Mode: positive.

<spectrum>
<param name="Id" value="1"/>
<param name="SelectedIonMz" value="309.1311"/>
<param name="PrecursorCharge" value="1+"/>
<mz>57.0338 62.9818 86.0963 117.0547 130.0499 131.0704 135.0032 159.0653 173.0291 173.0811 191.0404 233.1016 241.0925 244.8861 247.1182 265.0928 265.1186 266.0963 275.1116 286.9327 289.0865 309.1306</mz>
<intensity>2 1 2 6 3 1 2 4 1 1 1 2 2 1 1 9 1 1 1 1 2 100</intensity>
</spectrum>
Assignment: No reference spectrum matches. Formula: undetermined. Fragments with one fitting formula: 173.0811 C8H13O4+, 159.0653 C7H11O4+, 131.0704 C6H11O3+, 130.0499 C5H8NO3+, 117.0547 C5H9O3+, 86.0963 C5H12N+, 57.0338 C3H5O+. Possible markers: 86.0963 (leucine or isoleucine immonium). tR 147 s.

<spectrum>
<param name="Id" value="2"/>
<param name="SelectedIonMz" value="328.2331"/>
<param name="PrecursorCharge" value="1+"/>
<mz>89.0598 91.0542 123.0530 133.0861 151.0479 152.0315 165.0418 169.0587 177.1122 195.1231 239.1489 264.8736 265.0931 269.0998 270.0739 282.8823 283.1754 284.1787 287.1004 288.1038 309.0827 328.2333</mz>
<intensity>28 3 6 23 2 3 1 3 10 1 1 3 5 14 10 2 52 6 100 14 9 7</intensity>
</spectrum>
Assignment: Tentative composition C14H34NO7+. This scan alone may not settle the call. Much of the strong signal is not assigned to this ion. tR 149 s.

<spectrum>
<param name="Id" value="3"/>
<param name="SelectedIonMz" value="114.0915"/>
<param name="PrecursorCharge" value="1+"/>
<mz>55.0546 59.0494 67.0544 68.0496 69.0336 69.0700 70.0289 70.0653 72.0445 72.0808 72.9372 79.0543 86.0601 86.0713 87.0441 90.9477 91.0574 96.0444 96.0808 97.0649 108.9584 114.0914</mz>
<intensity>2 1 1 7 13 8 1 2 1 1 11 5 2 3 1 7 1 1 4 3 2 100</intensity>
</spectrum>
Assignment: C6H12NO+; most likely C6H11NO as [M+H]+. No structure assigned. tR 150 s.
Assigned peaks: 55.0546 C4H7+; 59.0494 C3H7O+; 67.0544 C5H7+; 68.0496 C4H6N+; 69.0336 C4H5O+; 69.0700 C5H9+; 70.0289 C3H4NO+; 70.0653 C4H8N+; 72.0445 C3H6NO+; 72.0808 C4H10N+; 79.0543 C6H7+; 86.0601 C4H8NO+; 96.0808 C6H10N+; 97.0649 C6H9O+; 114.0914 C6H12NO+ (precursor)
Chance of each structure: 0.19 Caprolactam, OC1=NCCCCC1 as [M+H]+; 0.15 Aminocaproic acid, NCCCCCC(=O)O as [M+H-H2O]+; 0.66 other

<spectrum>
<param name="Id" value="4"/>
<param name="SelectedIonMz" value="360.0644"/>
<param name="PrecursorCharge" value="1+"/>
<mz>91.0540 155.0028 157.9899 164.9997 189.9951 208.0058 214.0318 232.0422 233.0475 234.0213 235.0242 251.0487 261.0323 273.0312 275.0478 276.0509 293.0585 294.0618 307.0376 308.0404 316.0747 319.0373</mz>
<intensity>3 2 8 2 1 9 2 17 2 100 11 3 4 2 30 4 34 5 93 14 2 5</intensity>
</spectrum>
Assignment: Reads as iron adduct ion (FeC15H18N3O4+). tR 150 s.

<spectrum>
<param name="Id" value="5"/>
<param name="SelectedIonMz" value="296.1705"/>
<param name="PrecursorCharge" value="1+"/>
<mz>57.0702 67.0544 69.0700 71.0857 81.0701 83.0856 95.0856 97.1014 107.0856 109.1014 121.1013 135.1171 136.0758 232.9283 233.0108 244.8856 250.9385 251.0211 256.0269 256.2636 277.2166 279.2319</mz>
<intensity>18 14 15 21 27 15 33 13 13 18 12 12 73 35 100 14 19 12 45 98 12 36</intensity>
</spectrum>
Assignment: Tentative composition C12H26NO7+. This spectrum alone may not be enough to confirm it. Much of the strong signal is not assigned to this ion. tR 152 s.

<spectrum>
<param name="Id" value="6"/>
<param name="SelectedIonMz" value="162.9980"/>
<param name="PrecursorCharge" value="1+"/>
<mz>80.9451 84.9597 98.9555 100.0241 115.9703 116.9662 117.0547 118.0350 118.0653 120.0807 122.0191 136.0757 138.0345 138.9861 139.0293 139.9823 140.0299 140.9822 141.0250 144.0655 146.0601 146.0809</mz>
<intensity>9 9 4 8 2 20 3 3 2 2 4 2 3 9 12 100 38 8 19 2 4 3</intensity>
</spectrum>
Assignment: Reads as inorganic or metal-containing ion. tR 154 s.

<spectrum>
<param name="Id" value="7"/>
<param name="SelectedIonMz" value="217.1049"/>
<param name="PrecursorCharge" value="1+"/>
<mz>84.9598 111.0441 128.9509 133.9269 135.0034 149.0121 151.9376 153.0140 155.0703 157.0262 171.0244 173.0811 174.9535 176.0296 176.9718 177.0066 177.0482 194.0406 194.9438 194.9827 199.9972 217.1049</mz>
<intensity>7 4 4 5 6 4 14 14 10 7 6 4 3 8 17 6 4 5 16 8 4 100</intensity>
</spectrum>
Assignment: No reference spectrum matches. Formula: undetermined. tR 154 s.

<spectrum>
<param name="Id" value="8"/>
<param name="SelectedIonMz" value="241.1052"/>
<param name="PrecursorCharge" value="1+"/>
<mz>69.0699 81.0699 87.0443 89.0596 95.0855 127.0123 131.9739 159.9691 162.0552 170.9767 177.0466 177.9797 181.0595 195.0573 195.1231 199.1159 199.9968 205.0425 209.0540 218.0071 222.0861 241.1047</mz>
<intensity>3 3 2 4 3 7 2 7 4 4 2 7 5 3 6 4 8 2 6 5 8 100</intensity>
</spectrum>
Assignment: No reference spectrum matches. Formula: undetermined. Fragments with one fitting formula: 95.0855 C7H11+, 89.0596 C4H9O2+, 87.0443 C4H7O2+, 81.0699 C6H9+, 69.0699 C5H9+. Possible markers: 89.0596 (polyethylene glycol unit). tR 159 s.

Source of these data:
Species: Baboon
MS platform: Q Exactive
Preparation in this study: Polar C18 column, positive polarity, Q Exactive Plus, data-dependent MS2.
Study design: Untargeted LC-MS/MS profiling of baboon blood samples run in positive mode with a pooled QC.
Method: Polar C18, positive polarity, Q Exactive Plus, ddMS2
Material: blood
Project: UTEP Baboon Blood Polar-C18 Positive-Polarity QExactivePlus ddMS2
